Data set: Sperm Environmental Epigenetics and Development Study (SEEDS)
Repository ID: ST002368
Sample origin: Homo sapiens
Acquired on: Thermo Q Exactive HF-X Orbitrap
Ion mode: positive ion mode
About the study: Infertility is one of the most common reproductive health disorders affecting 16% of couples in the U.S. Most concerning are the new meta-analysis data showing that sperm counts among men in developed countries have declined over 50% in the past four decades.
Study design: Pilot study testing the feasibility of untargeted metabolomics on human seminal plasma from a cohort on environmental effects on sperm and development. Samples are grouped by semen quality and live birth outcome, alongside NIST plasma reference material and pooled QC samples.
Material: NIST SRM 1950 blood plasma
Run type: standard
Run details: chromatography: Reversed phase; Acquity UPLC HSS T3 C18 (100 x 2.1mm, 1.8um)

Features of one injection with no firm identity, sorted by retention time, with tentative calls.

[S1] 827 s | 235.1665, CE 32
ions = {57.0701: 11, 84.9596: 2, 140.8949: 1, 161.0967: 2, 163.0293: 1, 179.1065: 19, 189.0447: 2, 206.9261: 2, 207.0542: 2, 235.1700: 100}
Ion C15H23O2+, likely [M+H]+ of C15H22O2; structure open. The spectrum may be mixed.
Peak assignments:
  57.0701 C4H9+
  161.0967 C11H13O+ (C4H10O lost)
  179.1065 C11H15O2+ (C4H8 lost)
  235.1700 C15H23O2+ (precursor)

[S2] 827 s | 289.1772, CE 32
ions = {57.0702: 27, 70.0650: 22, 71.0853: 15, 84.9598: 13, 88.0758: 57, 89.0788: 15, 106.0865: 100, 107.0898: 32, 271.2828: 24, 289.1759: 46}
By mass alone: 106.0865 C4H12NO2+, 88.0758 C4H10NO+, 71.0853 C5H11+, 70.0650 C4H8N+, 57.0702 C4H9+. The spectrum may be mixed.

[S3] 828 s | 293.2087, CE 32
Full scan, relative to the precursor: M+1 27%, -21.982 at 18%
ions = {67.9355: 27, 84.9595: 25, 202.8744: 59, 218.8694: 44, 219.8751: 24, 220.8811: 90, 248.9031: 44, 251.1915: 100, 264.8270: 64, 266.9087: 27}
Likely inorganic or metal-containing ion. A better scan would help confirm this.

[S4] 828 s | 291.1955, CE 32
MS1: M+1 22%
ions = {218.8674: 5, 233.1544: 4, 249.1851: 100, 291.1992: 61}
Losses from the precursor: C2H2O to 249.1851. Candidate ion formulas, none certain: C18H27O3+ 0.91.

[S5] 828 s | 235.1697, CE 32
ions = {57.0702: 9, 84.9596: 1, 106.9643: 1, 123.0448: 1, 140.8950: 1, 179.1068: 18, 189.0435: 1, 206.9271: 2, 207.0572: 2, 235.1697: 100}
Ion C15H23O2+, likely [M+H]+ of C15H22O2; structure open. A better scan would help confirm this. The spectrum may be mixed.
Peak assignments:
  57.0702 C4H9+
  123.0448 C7H7O2+
  179.1068 C11H15O2+ (C4H8 lost)
  235.1697 C15H23O2+ (precursor)

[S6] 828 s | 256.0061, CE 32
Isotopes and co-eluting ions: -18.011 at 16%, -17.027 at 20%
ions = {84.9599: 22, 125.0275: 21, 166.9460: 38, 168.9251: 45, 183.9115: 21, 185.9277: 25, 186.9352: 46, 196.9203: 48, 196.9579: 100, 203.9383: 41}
Likely inorganic or metal-containing ion.

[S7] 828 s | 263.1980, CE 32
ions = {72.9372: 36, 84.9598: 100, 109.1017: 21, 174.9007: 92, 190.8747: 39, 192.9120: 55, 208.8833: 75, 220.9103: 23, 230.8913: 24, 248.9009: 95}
Likely inorganic or metal-containing ion. The spectrum may be mixed.

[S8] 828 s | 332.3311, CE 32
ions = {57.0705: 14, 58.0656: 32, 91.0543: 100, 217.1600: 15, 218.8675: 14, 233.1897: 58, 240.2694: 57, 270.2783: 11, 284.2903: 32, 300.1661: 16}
By mass alone: 91.0543 C7H7+, 58.0656 C3H8N+. The spectrum may be mixed.

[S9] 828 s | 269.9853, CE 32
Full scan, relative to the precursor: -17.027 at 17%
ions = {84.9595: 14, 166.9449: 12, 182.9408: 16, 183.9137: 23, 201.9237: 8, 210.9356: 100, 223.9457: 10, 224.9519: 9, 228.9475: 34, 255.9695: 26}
Likely inorganic or metal-containing ion.

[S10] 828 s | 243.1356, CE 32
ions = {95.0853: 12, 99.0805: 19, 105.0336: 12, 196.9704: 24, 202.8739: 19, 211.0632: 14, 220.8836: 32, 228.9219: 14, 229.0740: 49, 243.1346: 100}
By mass alone: 99.0805 C6H11O+, 95.0853 C7H11+. The spectrum may be mixed.

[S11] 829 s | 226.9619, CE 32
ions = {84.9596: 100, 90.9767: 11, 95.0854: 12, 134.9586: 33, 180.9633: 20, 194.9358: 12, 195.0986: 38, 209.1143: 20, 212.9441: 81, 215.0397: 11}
No annotation. The spectrum may be mixed.

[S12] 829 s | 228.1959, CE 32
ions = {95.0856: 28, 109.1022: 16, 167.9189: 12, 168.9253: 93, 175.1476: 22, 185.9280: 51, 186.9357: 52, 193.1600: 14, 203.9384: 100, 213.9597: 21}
Ion formula probably C13H26NO2+. This spectrum alone may not be enough to confirm it. Much of the strong signal is not assigned to this ion. The spectrum may be mixed.

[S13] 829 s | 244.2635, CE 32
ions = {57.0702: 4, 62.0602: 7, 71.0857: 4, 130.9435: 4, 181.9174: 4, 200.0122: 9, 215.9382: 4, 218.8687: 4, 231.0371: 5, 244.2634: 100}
Ion C15H34NO+, likely [M+H]+ of C15H33NO; structure open. The spectrum may be mixed.

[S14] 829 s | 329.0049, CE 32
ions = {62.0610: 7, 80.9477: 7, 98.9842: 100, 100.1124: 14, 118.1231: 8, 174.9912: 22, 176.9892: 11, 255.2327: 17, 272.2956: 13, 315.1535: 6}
Ion formula probably C9H19Cl3O4P+. The selected precursor is its M+2 isotope peak. The spectrum may be mixed.

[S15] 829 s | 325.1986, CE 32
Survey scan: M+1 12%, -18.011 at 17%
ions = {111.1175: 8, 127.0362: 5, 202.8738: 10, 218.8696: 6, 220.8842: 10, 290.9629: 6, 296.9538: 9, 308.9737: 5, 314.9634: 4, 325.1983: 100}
Ion C16H30NaO5+, likely [M+Na]+ of C16H30O5; structure open.

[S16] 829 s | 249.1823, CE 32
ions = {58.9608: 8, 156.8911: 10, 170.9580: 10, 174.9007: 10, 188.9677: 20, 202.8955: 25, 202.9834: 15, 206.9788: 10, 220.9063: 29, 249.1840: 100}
Likely inorganic or metal-containing ion. The spectrum may be mixed.

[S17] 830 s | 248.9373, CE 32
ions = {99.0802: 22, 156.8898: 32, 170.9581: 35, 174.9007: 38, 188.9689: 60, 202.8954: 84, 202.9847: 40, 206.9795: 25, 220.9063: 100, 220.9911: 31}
Likely inorganic or metal-containing ion. The spectrum may be mixed.

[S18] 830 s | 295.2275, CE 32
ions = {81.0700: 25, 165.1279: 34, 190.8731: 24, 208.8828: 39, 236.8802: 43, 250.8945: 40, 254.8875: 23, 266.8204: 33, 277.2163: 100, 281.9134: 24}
Losses from the precursor: H2O to 277.2163. By mass alone: 165.1279 C11H17O+, 81.0700 C6H9+. The spectrum may be mixed.

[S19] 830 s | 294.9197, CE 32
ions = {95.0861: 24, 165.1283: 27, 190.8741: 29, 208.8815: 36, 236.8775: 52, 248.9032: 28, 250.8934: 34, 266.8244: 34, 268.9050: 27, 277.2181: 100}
Likely inorganic or metal-containing ion. A better scan would help confirm this. The spectrum may be mixed.

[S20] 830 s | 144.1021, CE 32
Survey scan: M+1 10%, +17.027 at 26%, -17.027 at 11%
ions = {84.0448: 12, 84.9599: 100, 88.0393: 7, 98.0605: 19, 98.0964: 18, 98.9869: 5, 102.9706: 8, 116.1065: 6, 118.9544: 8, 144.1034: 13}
Composition C7H14NO2+; not identified further. Much of the strong signal is not assigned to this ion.

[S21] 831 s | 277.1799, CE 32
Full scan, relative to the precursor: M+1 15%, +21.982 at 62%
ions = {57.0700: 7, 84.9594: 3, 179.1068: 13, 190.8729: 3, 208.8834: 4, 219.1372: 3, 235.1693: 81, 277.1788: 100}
Ion formula probably C17H25O3+. A better scan would help confirm this.
Peak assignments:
  57.0700 C4H9+
  179.1068 C11H15O2+ (C6H10O lost)
  235.1693 C15H23O2+ (C2H2O lost)
  277.1788 C17H25O3+ (precursor)

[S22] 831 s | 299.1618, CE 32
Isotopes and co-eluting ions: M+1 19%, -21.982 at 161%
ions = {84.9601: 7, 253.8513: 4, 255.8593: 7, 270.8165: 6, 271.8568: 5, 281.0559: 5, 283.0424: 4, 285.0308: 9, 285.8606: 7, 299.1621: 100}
Composition C17H24NaO3+; not identified further. A better scan would help confirm this.

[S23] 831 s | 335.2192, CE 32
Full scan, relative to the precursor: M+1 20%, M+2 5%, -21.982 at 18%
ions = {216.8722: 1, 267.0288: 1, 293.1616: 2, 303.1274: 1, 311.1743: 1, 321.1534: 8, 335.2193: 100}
Ion formula probably C18H32NaO4+. A better scan would help confirm this.

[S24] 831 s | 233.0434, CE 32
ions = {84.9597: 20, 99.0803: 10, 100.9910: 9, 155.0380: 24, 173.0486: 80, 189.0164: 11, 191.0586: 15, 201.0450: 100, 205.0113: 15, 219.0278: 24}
No confident match or formula. The spectrum may be mixed.

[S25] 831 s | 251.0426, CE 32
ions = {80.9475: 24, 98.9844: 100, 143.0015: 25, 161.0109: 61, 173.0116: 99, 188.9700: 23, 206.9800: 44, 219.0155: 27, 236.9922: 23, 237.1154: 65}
Likely metal adduct ion. The spectrum may be mixed.

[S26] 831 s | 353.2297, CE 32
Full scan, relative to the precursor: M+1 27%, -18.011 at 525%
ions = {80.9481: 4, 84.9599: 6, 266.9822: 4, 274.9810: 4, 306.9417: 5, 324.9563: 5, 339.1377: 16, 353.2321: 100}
Ion formula probably C18H34NaO5+. Another ion of the same compound would help confirm this.

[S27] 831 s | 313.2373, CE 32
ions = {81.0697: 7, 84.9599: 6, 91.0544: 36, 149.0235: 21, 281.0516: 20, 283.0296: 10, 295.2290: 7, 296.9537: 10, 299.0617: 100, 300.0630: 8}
By mass alone: 91.0544 C7H7+, 81.0697 C6H9+. The spectrum may be mixed.

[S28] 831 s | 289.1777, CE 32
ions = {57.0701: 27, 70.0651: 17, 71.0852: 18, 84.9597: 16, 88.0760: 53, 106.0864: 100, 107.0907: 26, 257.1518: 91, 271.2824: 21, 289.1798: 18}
Losses from the precursor: CH4O to 257.1518. By mass alone: 106.0864 C4H12NO2+, 88.0760 C4H10NO+, 71.0852 C5H11+, 70.0651 C4H8N+, 57.0701 C4H9+. The spectrum may be mixed.

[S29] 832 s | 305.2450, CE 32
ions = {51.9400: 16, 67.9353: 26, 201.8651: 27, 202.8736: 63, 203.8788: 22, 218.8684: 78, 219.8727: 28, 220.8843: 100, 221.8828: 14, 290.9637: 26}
Composition C18H34NaO2+; not identified further. Another ion of the same compound would help confirm this. Much of the strong signal is not assigned to this ion. The spectrum may be mixed.

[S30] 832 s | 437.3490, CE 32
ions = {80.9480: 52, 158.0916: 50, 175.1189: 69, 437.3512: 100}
Ion C24H45N4O3+, likely [M+H]+ of C24H44N4O3; structure open.
Peak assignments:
  158.0916 C6H12N3O2+
  175.1189 C6H15N4O2+
  437.3512 C24H45N4O3+ (precursor)
